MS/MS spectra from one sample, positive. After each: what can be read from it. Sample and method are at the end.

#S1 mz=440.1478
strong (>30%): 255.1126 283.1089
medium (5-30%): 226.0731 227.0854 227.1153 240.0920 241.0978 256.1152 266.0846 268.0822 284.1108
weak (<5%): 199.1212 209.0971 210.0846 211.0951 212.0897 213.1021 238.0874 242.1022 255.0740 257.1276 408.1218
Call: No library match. Tentative formulas, best first: C19H26N3O7S+ (98% of fragment height). Observed at 192 s.

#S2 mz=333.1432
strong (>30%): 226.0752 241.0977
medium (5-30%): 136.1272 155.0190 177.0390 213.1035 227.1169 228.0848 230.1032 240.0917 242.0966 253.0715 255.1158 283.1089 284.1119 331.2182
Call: Tentative composition C17H21N2O5+. A better scan would help confirm this. Observed at 220 s.

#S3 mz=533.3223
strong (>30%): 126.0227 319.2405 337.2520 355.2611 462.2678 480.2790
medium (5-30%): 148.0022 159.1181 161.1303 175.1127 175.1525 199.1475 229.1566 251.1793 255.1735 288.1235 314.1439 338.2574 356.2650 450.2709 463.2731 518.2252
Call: Tentative composition C29H45N2O7+. Observed at 232 s.

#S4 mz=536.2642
strong (>30%): 148.0036 411.2506 [C24H36NaO4+] 518.2551 [C26H41NNaO6S+ (H2O lost)]
medium (5-30%): 393.2379 394.2467 412.2538 429.2649 519.2584 536.2631 [C26H43NNaO7S+ (precursor)]
weak (<5%): 149.0078 149.9987 159.1171 335.2335 353.2453 392.2564 393.2814 410.2689 413.2611 501.2361 516.2339 520.2499 534.2484
Call: [M+Na]+ of C26H43NO7S; a weak lead is CC(CCC(=O)NCCS(=O)(=O)O)C1CCC2C3C(O)CC4CC(O)CCC4(C)C3CC(=O)C12C or something close to it. Class: Steroids and steroid derivatives. Observed at 241 s.

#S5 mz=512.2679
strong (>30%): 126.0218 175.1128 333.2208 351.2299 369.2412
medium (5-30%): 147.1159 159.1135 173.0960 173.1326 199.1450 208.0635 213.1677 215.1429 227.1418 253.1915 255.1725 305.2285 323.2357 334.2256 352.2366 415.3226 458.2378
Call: Likely formula C26H41NO7S ([M+H]+, ion C26H42NO7S+). Observed at 260 s.

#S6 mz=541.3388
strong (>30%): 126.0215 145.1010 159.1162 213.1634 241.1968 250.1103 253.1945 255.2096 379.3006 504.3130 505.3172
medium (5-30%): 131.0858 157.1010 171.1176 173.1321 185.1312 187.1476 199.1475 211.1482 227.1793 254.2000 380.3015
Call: Likely formula C29H51NO7S ([M+H-H2O]+, ion C29H50NO6S+). Class: Steroids and steroid derivatives. What was isolated is the M+1 isotope of that ion. Observed at 285 s.

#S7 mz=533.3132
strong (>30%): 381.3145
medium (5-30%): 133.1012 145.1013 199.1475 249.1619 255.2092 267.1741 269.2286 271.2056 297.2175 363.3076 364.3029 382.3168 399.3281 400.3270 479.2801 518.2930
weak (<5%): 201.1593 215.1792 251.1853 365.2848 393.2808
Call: Composition C27H49O8S+; not identified further. Much of the strong signal is not assigned to this ion. Observed at 290 s.

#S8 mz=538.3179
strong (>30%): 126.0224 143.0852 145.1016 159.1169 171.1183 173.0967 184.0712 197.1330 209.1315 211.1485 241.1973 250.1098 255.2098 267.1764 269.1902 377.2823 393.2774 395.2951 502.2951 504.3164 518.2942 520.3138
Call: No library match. No formula scored well. Low-mass fragments fit 159.1169 C12H15+, 145.1016 C11H13+, 143.0852 C11H11+. Observed at 292 s.

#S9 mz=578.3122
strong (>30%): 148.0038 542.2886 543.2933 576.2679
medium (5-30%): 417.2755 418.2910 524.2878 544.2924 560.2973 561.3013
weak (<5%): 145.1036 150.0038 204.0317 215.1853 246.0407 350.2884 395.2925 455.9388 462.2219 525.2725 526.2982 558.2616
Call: Likely formula C29H49NO7S ([M+Na]+, ion C29H49NNaO7S+). Observed at 295 s.

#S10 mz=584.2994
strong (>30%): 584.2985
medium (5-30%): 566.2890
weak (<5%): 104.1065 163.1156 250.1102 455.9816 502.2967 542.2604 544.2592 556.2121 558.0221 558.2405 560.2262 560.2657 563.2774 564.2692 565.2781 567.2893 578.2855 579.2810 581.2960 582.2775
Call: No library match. No formula scored well. Mass differences fit H2O to 566.2890. Low-mass fragments fit 104.1065 C5H14NO+. Commonly read as 104.1065 (choline), though other structures fit. Observed at 307 s.

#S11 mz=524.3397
strong (>30%): 126.0219 [C2H8NO3S+] 149.1334 [C11H17+] 161.1313 175.1485 [C13H19+] 201.1642 [C15H21+] 215.1791 [C16H23+] 250.1098 [C10H20NO4S+] 381.3145 [C27H41O+] 506.3275 507.3337
medium (5-30%): 109.1010 [C8H13+] 121.1025 147.1162 [C11H15+] 159.1176 [C12H15+] 173.1334 [C13H17+] 189.1615 199.1468 203.1779 243.2106 [C18H27+] 255.2104 [C19H27+] 356.1884 [C18H30NO4S+] 382.3189
Call: Composition C29H50NO5S+; not identified further. Class: Steroids and steroid derivatives. Observed at 310 s.

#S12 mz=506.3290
strong (>30%): 126.0219 [C2H8NO3S+] 131.0851 [C10H11+] 147.1163 [C11H15+] 157.1010 [C12H13+] 159.1171 [C12H15+] 161.1329 [C12H17+] 185.1327 [C14H17+] 199.1474 [C15H19+] 201.1638 [C15H21+] 213.1647 [C16H21+] 215.1790 [C16H23+] 250.1116 [C10H20NO4S+] 379.2988 [C27H39O+] 504.3147
medium (5-30%): 133.1007 [C10H13+] 145.0996 171.1171 [C13H15+] 173.1333 [C13H17+] 175.1474 [C13H19+] 200.1509 380.3017 506.3280 [C29H48NO4S+ (precursor)]
Call: Likely formula C29H51NO6S ([M+H-2H2O]+, ion C29H48NO4S+). Class: Steroids and steroid derivatives. A better scan would help confirm this. Observed at 312 s.
Candidates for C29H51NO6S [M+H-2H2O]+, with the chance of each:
  3alpha,7alpha-dihydroxy-5beta-cholestan-26-oyl taurine, CC(CCCC(C)C1CCC2C3C(O)CC4CC(O)CCC4(C)C3CCC12C)C(=O)NCCS(=O)(=O)O (44%)
  something else (56%)

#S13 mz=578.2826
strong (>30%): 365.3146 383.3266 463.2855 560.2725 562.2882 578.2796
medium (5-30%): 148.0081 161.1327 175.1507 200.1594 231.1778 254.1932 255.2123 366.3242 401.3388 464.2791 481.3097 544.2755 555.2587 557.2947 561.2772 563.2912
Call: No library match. No formula scored well. Mass differences fit H2O to 560.2725. Low-mass fragments fit 161.1327 C12H17+. Observed at 314 s.

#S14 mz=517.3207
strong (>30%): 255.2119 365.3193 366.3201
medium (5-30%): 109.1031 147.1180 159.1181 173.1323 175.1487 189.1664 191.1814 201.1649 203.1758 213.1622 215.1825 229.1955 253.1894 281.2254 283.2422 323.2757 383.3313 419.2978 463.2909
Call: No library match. No formula scored well. Low-mass fragments fit 173.1323 C13H17+. Observed at 320 s.

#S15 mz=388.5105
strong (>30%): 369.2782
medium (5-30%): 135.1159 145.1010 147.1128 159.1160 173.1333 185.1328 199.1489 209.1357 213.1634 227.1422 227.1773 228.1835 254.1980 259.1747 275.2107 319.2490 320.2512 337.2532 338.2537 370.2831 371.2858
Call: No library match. No formula scored well. Low-mass fragments fit 147.1128 C6H15N2O2+, 145.1010 C11H13+. Observed at 333 s.

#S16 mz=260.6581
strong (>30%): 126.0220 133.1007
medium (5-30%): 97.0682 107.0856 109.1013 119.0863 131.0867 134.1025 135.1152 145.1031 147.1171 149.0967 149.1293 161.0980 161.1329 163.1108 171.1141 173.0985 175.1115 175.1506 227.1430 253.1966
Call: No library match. No formula scored well. Observed at 334 s.

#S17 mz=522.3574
strong (>30%): 184.0741 [C5H15NO4P+]
medium (5-30%): 104.1089 185.0775 339.2867 522.3557 [C26H53NO7P+ (precursor)]
weak (<5%): 125.0024 150.0282 159.1127 163.0186 330.1372
Call: Tentative composition C26H53NO7P+. A better scan would help confirm this. Observed at 357 s.

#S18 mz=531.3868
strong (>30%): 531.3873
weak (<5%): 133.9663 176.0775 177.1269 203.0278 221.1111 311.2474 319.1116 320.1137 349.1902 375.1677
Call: Composition C27H56NaO8+; not identified further. Another ion of the same compound would help confirm this. Observed at 410 s.

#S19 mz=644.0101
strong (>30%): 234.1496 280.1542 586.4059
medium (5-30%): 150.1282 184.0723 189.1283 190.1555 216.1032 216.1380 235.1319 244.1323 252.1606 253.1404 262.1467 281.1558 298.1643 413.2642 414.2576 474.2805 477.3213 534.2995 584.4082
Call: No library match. No formula scored well. Low-mass fragments fit 150.1282 C10H16N+. Observed at 488 s.

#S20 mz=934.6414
strong (>30%): 415.1744 [C23H27O7+] 471.2377 [C27H35O7+] 527.3011 [C31H43O7+] 528.3036 581.2382 [C32H37O10+] 637.2985 [C36H45O10+]
medium (5-30%): 219.1730 416.1785 472.2429 473.2406 563.2296 582.2437 583.3618 [C35H51O7+] 619.2882 638.3050 639.4224 675.3536 693.3615 [C40H53O10+] 694.3676 731.4155 732.4177 749.4270 [C44H61O10+]
Call: Tentative composition C56H88NO10+. Another ion of the same compound would help confirm this. Observed at 515 s.

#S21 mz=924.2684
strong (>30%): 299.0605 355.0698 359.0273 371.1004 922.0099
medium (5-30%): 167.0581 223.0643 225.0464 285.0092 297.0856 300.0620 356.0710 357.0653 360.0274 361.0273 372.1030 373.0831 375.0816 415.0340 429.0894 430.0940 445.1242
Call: Reads as siloxane background ion. Observed at 579 s.

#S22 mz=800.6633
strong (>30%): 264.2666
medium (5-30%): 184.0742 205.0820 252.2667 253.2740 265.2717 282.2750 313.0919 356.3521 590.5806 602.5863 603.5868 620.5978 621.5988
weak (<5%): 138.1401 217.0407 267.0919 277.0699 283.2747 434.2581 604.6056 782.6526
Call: Composition C46H90NO9+; not identified further. Observed at 589 s.

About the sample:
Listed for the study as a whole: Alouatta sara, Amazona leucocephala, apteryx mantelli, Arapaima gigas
Acquired on: maXis
Extract: methanol, 6x diluted
Method: Kinetex Polar C18, qTOF maXis, positive mode
Dataset: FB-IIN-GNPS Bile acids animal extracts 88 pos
